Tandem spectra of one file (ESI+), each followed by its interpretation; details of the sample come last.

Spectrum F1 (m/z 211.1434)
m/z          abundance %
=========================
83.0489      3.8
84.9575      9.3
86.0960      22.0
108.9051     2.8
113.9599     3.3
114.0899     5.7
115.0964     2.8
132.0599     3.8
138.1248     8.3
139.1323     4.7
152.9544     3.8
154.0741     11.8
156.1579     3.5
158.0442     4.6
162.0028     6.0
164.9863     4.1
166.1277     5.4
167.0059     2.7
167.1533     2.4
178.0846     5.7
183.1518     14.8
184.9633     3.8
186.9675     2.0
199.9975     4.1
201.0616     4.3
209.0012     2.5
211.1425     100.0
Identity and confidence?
[M+H]+ of C11H18N2O2; a weak lead is Cyclo(proline-leucine), CC(C)CC1NC(=O)C2CCCN2C1=O or something close to it. Retention time: 1.3 min.

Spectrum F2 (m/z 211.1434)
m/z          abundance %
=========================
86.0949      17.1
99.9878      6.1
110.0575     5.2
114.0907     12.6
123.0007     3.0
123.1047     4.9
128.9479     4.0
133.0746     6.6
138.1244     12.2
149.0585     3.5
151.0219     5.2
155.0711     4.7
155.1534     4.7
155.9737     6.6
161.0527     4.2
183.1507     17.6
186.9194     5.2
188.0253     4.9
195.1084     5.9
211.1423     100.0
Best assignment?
Ion formula C11H19N2O2+; adduct and structure open. Retention time: 2.1 min.

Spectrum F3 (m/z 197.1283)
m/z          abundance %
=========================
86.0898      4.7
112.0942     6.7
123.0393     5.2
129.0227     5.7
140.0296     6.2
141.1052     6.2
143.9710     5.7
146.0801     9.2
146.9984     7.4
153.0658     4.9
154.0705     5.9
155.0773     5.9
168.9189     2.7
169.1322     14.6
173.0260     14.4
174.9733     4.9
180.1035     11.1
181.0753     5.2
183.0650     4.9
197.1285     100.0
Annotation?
Ion formula probably C10H17N2O2+. Retention time: 1.2 min.

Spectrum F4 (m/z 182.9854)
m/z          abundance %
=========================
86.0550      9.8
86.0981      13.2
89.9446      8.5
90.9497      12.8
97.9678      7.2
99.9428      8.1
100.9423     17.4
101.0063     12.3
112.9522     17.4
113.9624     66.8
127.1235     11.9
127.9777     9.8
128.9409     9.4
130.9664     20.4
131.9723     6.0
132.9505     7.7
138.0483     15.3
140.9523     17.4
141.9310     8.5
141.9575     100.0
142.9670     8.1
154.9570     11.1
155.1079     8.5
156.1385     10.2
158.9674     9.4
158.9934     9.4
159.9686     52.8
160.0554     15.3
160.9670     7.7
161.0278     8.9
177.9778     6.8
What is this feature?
Likely inorganic or metal-containing ion. A better scan would help confirm this. Confidence 0.78. Retention time: 1.5 min.

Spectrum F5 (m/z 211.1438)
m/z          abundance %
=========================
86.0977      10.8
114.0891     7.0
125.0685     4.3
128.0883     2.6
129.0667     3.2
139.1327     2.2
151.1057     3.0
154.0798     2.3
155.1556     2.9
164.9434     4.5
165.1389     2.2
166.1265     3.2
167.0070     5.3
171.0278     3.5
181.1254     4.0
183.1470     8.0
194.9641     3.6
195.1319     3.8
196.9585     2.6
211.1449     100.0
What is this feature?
Likely formula C11H18N2O2 ([M+H]+, ion C11H19N2O2+). Retention time: 0.9 min.

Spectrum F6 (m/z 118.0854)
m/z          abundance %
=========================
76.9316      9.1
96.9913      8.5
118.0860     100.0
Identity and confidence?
Ion formula probably C5H12NO2+. A better scan would help confirm this. Retention time: 0.7 min.

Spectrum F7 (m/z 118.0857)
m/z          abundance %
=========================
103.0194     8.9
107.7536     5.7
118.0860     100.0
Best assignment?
Ion formula probably C5H12NO2+. A better scan would help confirm this. Retention time: 0.8 min.

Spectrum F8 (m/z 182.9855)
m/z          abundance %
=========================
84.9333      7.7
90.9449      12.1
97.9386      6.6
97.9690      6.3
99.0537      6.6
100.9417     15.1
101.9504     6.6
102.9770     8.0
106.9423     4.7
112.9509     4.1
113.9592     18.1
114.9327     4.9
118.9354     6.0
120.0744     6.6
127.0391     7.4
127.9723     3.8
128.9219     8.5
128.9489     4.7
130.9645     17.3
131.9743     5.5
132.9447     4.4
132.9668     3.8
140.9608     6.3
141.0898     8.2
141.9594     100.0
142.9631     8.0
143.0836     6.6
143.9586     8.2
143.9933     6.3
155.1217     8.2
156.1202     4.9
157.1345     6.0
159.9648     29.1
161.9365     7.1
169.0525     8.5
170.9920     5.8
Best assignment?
Likely inorganic or metal-containing ion. A better scan would help confirm this. Confidence 0.78. Retention time: 0.7 min.

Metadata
Source given for the study: Homo sapiens
MS platform: maXis
Material: culture supernatant
Extract: SPE, 100% methanol elution
Method: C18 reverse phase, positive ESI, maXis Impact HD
Medium: tryptic soy broth
Setting: aerobic
Project: HMP cultures full set
